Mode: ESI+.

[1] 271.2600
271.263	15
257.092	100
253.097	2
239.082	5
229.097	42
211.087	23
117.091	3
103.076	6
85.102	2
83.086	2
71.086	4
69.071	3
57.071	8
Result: Small ions: 57.071 C4H9+. No formula scored well. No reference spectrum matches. It comes off at 36.5 min.

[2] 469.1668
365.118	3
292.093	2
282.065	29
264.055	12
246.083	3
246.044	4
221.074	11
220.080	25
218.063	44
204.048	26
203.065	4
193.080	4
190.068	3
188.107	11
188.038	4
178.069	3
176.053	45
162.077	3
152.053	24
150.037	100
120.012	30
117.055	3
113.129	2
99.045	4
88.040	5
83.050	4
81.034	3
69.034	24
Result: Small ions: 88.040 C3H6NO2+, 69.034 C4H5O+. Formula candidates: C21H29N2O8S+ (score 0.18, explains 100%). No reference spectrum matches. It comes off at 36.5 min.

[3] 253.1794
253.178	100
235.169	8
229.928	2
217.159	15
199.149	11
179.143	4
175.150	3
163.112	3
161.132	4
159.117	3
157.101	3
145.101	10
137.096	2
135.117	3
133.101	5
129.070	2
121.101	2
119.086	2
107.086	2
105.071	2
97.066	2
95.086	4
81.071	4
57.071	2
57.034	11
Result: Neutral losses: H2O to 235.169. Small ions: 161.132 C12H17+, 135.117 C10H15+, 133.101 C10H13+, 121.101 C9H13+, 119.086 C9H11+, 107.086 C8H11+, 105.071 C8H9+, 97.066 C6H9O+, 95.086 C7H11+, 81.071 C6H9+, 57.071 C4H9+, 57.034 C3H5O+. No formula scored well. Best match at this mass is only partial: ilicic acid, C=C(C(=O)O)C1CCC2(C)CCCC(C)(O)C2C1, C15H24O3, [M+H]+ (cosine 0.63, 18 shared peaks). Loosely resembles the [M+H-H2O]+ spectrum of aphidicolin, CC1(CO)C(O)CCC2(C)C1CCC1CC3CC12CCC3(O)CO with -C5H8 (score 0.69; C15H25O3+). It comes off at 36.5 min.

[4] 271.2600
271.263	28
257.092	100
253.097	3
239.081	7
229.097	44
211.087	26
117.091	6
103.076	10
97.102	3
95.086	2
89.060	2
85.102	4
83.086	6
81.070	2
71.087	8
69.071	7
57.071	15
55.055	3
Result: Small ions: 71.087 C5H11+, 69.071 C5H9+, 57.071 C4H9+. No formula scored well. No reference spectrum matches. It comes off at 36.5 min.

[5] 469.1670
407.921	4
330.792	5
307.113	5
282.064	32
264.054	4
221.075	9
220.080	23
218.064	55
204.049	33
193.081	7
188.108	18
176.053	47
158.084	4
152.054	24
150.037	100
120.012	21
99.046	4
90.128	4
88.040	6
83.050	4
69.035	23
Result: Small ions: 88.040 C3H6NO2+. Formula candidates: C21H29N2O8S+ (score 0.15, explains 82%). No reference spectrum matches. It comes off at 36.5 min.

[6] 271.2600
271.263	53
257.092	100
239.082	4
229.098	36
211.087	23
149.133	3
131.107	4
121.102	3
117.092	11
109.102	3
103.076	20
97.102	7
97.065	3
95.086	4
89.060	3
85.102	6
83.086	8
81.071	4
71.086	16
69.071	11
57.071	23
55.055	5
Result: Small ions: 71.086 C5H11+, 69.071 C5H9+, 57.071 C4H9+. No formula scored well. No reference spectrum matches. It comes off at 36.5 min.

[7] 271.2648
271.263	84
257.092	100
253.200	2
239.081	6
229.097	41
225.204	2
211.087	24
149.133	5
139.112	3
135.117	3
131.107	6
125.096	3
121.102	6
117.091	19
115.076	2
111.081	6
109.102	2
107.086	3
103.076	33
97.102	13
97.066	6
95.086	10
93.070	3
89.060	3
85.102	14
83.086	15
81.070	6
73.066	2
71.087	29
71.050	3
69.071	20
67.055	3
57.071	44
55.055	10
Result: Likely formula C17H34O2 ([M+H]+, ion C17H35O2+). Class: Fatty Acyls. Confidence 0.93. It comes off at 36.5 min.
Chance of each structure for C17H34O2 [M+H]+: Methyl hexadecanoate, CCCCCCCCCCCCCCCC(=O)OC (36%) | something else (64%)
Peaks: 55.055 C4H7+ | 57.071 C4H9+ | 69.071 C5H9+ | 71.087 C5H11+ | 81.070 C6H9+ loss of C11H26O2 | 83.086 C6H11+ loss of C11H24O2 | 85.102 C6H13+ loss of C11H22O2 | 95.086 C7H11+ loss of C10H24O2 | 97.066 C6H9O+ loss of C11H26O | 97.102 C7H13+ loss of C10H22O2 | 103.076 C5H11O2+ loss of C12H24 | 111.081 C7H11O+ loss of C10H24O | 117.091 C6H13O2+ loss of C11H22 | 121.102 C9H13+ loss of C8H22O2 | 131.107 C7H15O2+ loss of C10H20 | 149.133 C11H17+ loss of C6H18O2 | 271.263 C17H35O2+ (precursor)

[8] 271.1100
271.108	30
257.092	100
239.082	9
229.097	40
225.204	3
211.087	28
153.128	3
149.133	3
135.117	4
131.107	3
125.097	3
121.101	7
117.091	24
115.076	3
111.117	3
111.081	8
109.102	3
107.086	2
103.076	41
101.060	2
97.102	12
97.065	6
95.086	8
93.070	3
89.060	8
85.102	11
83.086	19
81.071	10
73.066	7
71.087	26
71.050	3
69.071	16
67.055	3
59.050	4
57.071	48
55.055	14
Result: Likely formula C15H14N2O3 ([M+H]+, ion C15H15N2O3+). This scan alone may not settle the call. Confidence 0.92. It comes off at 36.5 min.
Chance of each structure for C15H14N2O3 [M+H]+: Sphecoline C, COC(=O)c1cc2c([nH]c3ccccc32)c(C(C)O)n1 (13%) | COC(=O)c1cc2c([nH]c3ccccc32)c(CCO)n1 (in silico) (3%) | something else (84%)
Peaks: 55.055 C4H7+ | 57.071 C4H9+ | 59.050 C3H7O+ | 69.071 C5H9+ | 73.066 C4H9O+ loss of C11H6N2O2 | 81.071 C6H9+ loss of C9H6N2O3 | 95.086 C7H11+ loss of C8H4N2O3 | 97.065 C6H9O+ loss of C9H6N2O2 | 111.081 C7H11O+ loss of C8H4N2O2 | 211.087 C13H11N2O+ loss of C2H4O2 | 229.097 C13H13N2O2+ loss of C2H2O | 239.082 C14H11N2O2+ loss of CH4O | 257.092 C14H13N2O3+ loss of CH2 | 271.108 C15H15N2O3+ (precursor)

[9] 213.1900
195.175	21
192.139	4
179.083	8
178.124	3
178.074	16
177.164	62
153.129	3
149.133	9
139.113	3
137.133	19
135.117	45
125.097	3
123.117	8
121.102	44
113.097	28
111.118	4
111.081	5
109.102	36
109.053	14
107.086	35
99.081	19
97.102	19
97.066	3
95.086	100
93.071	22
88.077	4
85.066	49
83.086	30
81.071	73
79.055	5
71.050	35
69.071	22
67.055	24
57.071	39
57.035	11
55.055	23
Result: No formula scored well. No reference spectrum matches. It comes off at 36.5 min.

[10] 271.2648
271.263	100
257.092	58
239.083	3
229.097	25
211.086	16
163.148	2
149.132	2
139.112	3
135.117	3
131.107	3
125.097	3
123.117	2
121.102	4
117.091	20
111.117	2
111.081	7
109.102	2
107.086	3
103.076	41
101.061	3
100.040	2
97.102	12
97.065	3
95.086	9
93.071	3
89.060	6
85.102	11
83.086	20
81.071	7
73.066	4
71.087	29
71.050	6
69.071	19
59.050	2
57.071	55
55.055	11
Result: Likely formula C17H34O2 ([M+H]+, ion C17H35O2+). Class: Fatty Acyls. Confidence 0.95. It comes off at 36.6 min.
Chance of each structure for C17H34O2 [M+H]+: Methyl hexadecanoate, CCCCCCCCCCCCCCCC(=O)OC (37%) | something else (63%)
Peaks: 55.055 C4H7+ | 57.071 C4H9+ | 69.071 C5H9+ | 71.050 C4H7O+ | 71.087 C5H11+ | 73.066 C4H9O+ loss of C13H26O | 81.071 C6H9+ loss of C11H26O2 | 83.086 C6H11+ loss of C11H24O2 | 85.102 C6H13+ loss of C11H22O2 | 93.071 C7H9+ loss of C10H26O2 | 95.086 C7H11+ loss of C10H24O2 | 97.065 C6H9O+ loss of C11H26O | 97.102 C7H13+ loss of C10H22O2 | 101.061 C5H9O2+ loss of C12H26 | 103.076 C5H11O2+ loss of C12H24 | 107.086 C8H11+ loss of C9H24O2 | 111.081 C7H11O+ loss of C10H24O | 117.091 C6H13O2+ loss of C11H22 | 121.102 C9H13+ loss of C8H22O2 | 125.097 C8H13O+ loss of C9H22O | 131.107 C7H15O2+ loss of C10H20 | 135.117 C10H15+ loss of C7H20O2 | 139.112 C9H15O+ loss of C8H20O | 149.132 C11H17+ loss of C6H18O2 | 271.263 C17H35O2+ (precursor)

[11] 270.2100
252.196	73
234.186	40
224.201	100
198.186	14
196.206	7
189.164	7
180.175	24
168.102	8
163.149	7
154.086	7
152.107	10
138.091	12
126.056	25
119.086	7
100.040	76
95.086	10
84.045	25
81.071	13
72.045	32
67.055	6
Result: Best ion formula, uncertain: C15H28NO3+. Confidence 0.77. It comes off at 36.6 min.
Peaks: 67.055 C5H7+ | 72.045 C3H6NO+ loss of C12H22O2 | 81.071 C6H9+ loss of C9H19NO3 | 84.045 C4H6NO+ loss of C11H22O2 | 95.086 C7H11+ loss of C8H17NO3 | 100.040 C4H6NO2+ loss of C11H22O | 119.086 C9H11+ loss of C6H17NO3 | 126.056 C6H8NO2+ loss of C9H20O | 138.091 C8H12NO+ loss of C7H16O2 | 152.107 C9H14NO+ loss of C6H14O2 | 154.086 C8H12NO2+ loss of C7H16O | 163.149 C12H19+ loss of C3H9NO3 | 168.102 C9H14NO2+ loss of C6H14O | 180.175 C12H22N+ loss of C3H6O3 | 189.164 C14H21+ loss of CH7NO3 | 196.206 C13H26N+ loss of C2H2O3 | 198.186 C12H24NO+ loss of C3H4O2 | 224.201 C14H26NO+ loss of CH2O2 | 234.186 C15H24NO+ loss of 2 H2O | 252.196 C15H26NO2+ loss of H2O

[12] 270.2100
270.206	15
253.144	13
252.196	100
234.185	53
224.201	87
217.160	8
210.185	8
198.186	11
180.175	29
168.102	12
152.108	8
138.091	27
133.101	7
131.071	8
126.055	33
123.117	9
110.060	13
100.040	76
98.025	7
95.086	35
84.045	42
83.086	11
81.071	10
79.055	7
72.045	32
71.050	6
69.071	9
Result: Best ion formula, uncertain: C15H28NO3+. Confidence 0.77. It comes off at 36.6 min.
Peaks: 69.071 C5H9+ | 71.050 C4H7O+ loss of C11H21NO2 | 72.045 C3H6NO+ loss of C12H22O2 | 79.055 C6H7+ loss of C9H21NO3 | 81.071 C6H9+ loss of C9H19NO3 | 83.086 C6H11+ loss of C9H17NO3 | 84.045 C4H6NO+ loss of C11H22O2 | 95.086 C7H11+ loss of C8H17NO3 | 98.025 C4H4NO2+ loss of C11H24O | 100.040 C4H6NO2+ loss of C11H22O | 110.060 C6H8NO+ loss of C9H20O2 | 123.117 C9H15+ loss of C6H13NO3 | 126.055 C6H8NO2+ loss of C9H20O | 131.071 C6H11O3+ loss of C9H17N | 133.101 C10H13+ loss of C5H15NO3 | 138.091 C8H12NO+ loss of C7H16O2 | 152.108 C9H14NO+ loss of C6H14O2 | 168.102 C9H14NO2+ loss of C6H14O | 180.175 C12H22N+ loss of C3H6O3 | 198.186 C12H24NO+ loss of C3H4O2 | 217.160 C15H21O+ loss of 2 H2O + NH3 | 224.201 C14H26NO+ loss of CH2O2 | 234.185 C15H24NO+ loss of 2 H2O | 252.196 C15H26NO2+ loss of H2O | 270.206 C15H28NO3+ (precursor)

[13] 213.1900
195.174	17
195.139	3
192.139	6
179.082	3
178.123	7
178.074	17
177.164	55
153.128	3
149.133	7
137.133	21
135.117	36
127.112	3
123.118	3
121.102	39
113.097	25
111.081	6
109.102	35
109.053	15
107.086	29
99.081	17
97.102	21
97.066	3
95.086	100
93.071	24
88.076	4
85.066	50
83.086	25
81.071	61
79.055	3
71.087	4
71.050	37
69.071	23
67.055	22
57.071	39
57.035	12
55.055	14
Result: No formula scored well. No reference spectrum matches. It comes off at 36.6 min.

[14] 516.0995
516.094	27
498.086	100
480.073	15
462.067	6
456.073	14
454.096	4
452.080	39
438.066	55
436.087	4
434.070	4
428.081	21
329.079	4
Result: Neutral losses: H2O to 498.086, CH2O2 + H2O to 452.080. No formula scored well. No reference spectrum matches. It comes off at 36.6 min.

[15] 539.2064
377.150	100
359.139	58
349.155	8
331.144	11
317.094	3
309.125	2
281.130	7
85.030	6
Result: Neutral losses: C6H10O5 to 377.150. Small ions: 85.030 C4H5O2+. No formula scored well. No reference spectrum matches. It comes off at 36.6 min.

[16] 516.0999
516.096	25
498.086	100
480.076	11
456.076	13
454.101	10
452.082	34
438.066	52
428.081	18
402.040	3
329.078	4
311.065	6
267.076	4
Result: Neutral losses: H2O to 498.086, 2 H2O to 480.076, C2H4O2 to 456.076, CH2O2 + H2O to 452.082. No formula scored well. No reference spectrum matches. It comes off at 36.6 min.

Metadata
Species: Streptomyces coelicolor
Instrument: Diones UltiMate 3000
Preparation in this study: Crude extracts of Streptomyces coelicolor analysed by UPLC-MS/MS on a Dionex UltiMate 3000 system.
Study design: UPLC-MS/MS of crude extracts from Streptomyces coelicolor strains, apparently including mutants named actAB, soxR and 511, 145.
Dataset: Streptomyces data August 2019
